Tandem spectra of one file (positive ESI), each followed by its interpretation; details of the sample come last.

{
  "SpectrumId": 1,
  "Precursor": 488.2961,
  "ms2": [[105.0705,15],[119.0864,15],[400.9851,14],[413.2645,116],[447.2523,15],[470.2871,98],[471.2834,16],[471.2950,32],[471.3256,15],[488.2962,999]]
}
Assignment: Composition C26H43NNaO6+; not identified further. Likely class: Steroids and steroid derivatives. (p = 0.95). RT = 393 s CE 15.
Annotated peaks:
  488.2962: C26H43NNaO6+ (precursor)
  471.2950: C26H42NNaO5+•
  470.2871: C26H41NNaO5+
  119.0864: C9H11+
  105.0705: C8H9+

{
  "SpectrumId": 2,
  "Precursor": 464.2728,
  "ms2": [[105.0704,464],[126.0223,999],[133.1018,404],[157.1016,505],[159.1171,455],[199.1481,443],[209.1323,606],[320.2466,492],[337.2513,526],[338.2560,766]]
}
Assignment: Best ion formula, uncertain: C26H40NO4S+. The selected precursor is its M+2 isotope peak. (p = 0.58). RT = 400 s CE 15.

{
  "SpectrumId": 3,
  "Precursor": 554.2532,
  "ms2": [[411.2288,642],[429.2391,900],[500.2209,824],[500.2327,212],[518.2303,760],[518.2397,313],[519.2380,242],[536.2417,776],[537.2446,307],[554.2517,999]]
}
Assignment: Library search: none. No confident formula. RT = 401 s CE 15.

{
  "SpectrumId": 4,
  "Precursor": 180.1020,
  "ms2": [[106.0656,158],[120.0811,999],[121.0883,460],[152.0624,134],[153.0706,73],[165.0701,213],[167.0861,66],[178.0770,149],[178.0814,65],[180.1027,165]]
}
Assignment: Ion C10H14NO2+, likely [M+H]+ of C10H13NO2; structure open. (p = 0.74). RT = 403 s CE 15.
Annotated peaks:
  180.1027: C10H14NO2+ (precursor)
  121.0883: C8H11N+•
  120.0811: C8H10N+
  106.0656: C7H8N+

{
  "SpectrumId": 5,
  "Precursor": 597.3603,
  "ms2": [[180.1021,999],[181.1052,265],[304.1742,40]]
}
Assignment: [M+H]+ of C33H48N4O6; best candidate, uncertain: Stercobilinogen, CCC1C(=O)NC(Cc2[nH]c(Cc3[nH]c(CC4NC(=O)C(C)C4CC)c(C)c3CCC(=O)O)c(CCC(=O)O)c2C)C1C. Likely class: Tetrapyrroles and derivatives. (p = 0.65). RT = 404 s CE 15.
Annotated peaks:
  180.1021: C10H14NO2+
Possible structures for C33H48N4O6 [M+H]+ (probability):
  0.65 Stercobilinogen, CCC1C(=O)NC(Cc2[nH]c(Cc3[nH]c(CC4NC(=O)C(C)C4CC)c(C)c3CCC(=O)O)c(CCC(=O)O)c2C)C1C
  0.35 something else

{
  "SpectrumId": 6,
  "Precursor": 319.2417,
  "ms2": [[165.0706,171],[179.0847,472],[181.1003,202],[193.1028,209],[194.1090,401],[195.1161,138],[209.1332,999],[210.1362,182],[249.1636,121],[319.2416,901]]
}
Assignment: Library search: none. No confident formula. RT = 407 s CE 15.

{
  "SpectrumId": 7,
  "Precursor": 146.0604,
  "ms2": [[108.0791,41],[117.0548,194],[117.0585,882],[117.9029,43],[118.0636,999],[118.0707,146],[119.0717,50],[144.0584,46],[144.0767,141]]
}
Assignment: Composition C9H8NO+; not identified further. This scan alone may not settle the call. RT = 409 s CE 15.

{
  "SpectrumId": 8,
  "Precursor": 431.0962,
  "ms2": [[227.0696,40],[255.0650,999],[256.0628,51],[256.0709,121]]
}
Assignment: [M+H]+ of C21H18O10; a weak lead is daidzein-7-o-glucuronide, O=C(O)C1OC(Oc2ccc3c(=O)c(-c4ccc(O)cc4)coc3c2)C(O)C(O)C1O or something close to it. Likely class: Isoflavonoids. (p = 0.51). RT = 414 s CE 15.
Annotated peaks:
  255.0650: C15H11O4+
  227.0696: C14H11O3+
Possible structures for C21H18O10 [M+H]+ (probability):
  0.37 daidzein-7-o-glucuronide, O=C(O)C1OC(Oc2ccc3c(=O)c(-c4ccc(O)cc4)coc3c2)C(O)C(O)C1O
  0.06 Daidzein 4'-O-glucuronide, O=C(O)C1OC(Oc2ccc(-c3coc4cc(O)ccc4c3=O)cc2)C(O)C(O)C1O
  0.57 something else

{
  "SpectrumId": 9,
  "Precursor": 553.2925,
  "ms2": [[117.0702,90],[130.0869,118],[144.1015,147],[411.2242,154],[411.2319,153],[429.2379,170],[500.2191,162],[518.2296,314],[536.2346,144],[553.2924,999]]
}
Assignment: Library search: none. No confident formula. Low-mass fragments fit 130.0869 C6H12NO2+, 117.0702 C9H9+. RT = 416 s CE 15.

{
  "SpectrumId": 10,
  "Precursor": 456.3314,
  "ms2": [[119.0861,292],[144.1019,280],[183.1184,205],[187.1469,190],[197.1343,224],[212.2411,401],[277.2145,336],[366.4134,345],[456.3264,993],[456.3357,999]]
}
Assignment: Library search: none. No confident formula. Low-mass fragments fit 119.0861 C9H11+. RT = 417 s CE 15.

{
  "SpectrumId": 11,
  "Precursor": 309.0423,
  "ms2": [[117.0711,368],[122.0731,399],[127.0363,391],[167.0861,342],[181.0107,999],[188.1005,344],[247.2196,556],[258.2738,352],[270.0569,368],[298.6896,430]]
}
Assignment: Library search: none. No confident formula. RT = 421 s CE 15.

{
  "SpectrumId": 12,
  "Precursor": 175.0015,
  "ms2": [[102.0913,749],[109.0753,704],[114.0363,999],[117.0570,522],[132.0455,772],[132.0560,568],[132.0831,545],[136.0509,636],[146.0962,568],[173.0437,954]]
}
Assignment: Best ion formula, uncertain: C5H4KN4O+. This ion alone may not settle the call. Much of the strong signal is not assigned to this ion. RT = 421 s CE 15.

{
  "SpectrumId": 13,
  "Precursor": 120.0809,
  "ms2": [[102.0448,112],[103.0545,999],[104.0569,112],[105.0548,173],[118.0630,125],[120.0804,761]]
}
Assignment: Composition C8H10N+; not identified further. This scan alone may not settle the call. (p = 0.92). RT = 422 s CE 15.
Annotated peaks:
  120.0804: C8H10N+ (precursor)
  103.0545: C8H7+

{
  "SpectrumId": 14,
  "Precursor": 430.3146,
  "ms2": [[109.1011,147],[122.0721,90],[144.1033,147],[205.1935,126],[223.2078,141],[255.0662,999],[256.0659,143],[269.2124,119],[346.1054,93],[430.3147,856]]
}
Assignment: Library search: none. No confident formula. Low-mass fragments fit 109.1011 C8H13+. RT = 426 s CE 15.

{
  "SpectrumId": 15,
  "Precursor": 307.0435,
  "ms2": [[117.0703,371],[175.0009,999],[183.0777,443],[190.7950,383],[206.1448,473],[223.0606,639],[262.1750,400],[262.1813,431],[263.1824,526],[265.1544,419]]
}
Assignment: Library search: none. No confident formula. Low-mass fragments fit 117.0703 C9H9+. RT = 427 s CE 15.

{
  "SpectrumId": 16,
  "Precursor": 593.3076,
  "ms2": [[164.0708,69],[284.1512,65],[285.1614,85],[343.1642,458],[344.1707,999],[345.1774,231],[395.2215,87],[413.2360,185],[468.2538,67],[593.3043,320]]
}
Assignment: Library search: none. Candidate ion formulas, none certain: C27H49N2O10S+ 0.10. RT = 453 s CE 15.

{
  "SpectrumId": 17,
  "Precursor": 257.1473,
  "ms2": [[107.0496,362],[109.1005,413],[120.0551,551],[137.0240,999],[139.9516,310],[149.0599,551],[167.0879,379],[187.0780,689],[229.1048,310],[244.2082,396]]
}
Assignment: Composition C10H22N2NaO4+; not identified further. This scan alone may not settle the call. Much of the strong signal is not assigned to this ion. RT = 460 s CE 15.

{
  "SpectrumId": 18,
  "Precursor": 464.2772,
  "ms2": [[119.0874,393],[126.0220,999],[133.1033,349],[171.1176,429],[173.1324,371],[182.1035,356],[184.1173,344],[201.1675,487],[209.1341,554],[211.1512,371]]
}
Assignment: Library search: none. No confident formula. Low-mass fragments fit 173.1324 C13H17+, 171.1176 C13H15+. RT = 463 s CE 15.

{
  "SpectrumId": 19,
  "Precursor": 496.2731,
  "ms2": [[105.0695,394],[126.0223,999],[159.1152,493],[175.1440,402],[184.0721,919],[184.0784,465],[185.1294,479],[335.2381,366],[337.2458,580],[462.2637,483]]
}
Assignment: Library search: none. No confident formula. Low-mass fragments fit 105.0695 C8H9+. The spectrum may be mixed. RT = 464 s CE 15.

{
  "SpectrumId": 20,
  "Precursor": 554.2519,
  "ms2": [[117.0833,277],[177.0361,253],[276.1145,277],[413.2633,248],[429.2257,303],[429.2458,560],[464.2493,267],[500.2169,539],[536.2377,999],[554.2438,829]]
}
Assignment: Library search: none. No confident formula. RT = 469 s CE 15.

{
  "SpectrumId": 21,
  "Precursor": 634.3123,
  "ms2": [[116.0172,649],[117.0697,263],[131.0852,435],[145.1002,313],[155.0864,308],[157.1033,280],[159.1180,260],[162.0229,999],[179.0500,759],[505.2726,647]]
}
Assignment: Best ion formula, uncertain: C32H48N3O8S+. (p = 0.58). RT = 475 s CE 15.
Annotated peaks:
  505.2726: C27H41N2O5S+
  179.0500: C13H7O+
  162.0229: C5H8NO3S+
  159.1180: C12H15+
  155.0864: C12H11+
  131.0852: C10H11+
  117.0697: C9H9+
  116.0172: C4H6NOS+

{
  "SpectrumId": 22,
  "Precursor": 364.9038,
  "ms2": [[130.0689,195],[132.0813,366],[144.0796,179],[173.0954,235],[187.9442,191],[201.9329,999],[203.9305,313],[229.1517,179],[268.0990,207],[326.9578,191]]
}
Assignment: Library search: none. No confident formula. Low-mass fragments fit 132.0813 C9H10N+. RT = 493 s CE 15.

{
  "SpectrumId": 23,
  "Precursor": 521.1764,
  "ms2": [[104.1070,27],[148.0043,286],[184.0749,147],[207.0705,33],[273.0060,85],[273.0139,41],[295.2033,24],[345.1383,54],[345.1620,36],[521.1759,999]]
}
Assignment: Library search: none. No confident formula. Low-mass fragments fit 104.1070 C5H14NO+. RT = 501 s CE 15.

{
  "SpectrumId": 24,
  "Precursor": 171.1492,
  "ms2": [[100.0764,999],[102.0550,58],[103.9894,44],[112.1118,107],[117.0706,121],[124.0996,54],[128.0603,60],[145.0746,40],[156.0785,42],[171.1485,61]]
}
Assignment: Best ion formula, uncertain: C9H19N2O+. (p = 0.74). RT = 501 s CE 15.
Annotated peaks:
  171.1485: C9H19N2O+ (precursor)
  112.1118: C7H14N+
  100.0764: C5H10NO+

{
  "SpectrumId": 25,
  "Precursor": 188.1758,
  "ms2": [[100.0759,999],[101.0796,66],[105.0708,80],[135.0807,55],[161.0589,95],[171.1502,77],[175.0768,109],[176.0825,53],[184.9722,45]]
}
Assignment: Best ion formula, uncertain: C9H22N3O+. (p = 0.66). RT = 503 s CE 15.
Annotated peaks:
  171.1502: C9H19N2O+
  100.0759: C5H10NO+

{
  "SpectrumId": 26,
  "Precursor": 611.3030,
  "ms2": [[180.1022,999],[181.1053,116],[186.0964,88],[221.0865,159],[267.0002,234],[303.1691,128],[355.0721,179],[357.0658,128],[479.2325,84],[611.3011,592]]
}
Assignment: Best ion formula, uncertain: C27H43N6O10+. This spectrum alone may not be enough to confirm it. (p = 0.56). RT = 505 s CE 15.
Annotated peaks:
  611.3011: C27H43N6O10+ (precursor)
  180.1022: C10H14NO2+

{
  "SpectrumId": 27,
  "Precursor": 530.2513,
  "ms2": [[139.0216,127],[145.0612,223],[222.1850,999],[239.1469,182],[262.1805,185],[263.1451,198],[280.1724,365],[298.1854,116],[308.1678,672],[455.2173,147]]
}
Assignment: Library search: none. Candidate ion formulas, none certain: C24H40N3O8S+ 0.17. Low-mass fragments fit 145.0612 C5H9N2O3+. RT = 512 s CE 15.

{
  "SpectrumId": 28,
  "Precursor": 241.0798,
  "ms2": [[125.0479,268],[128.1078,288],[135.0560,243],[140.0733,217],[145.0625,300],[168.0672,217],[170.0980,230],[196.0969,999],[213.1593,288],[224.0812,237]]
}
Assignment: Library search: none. No confident formula. RT = 513 s CE 15.

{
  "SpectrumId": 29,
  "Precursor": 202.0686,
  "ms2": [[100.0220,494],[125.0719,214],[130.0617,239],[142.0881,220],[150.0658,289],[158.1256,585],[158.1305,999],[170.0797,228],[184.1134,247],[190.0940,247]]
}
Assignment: Best ion formula, uncertain: C6H13NNaO5+. This spectrum alone may not be enough to confirm it. Much of the strong signal is not assigned to this ion. RT = 531 s CE 15.

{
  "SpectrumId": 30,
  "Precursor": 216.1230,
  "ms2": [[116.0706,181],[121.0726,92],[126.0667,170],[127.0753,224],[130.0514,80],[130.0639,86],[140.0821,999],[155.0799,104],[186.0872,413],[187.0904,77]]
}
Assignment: Best ion formula, uncertain: C10H18NO4+. This scan alone may not settle the call. RT = 531 s CE 15.

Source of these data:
Mass spectrometer: Waters SYNAPT G2-S
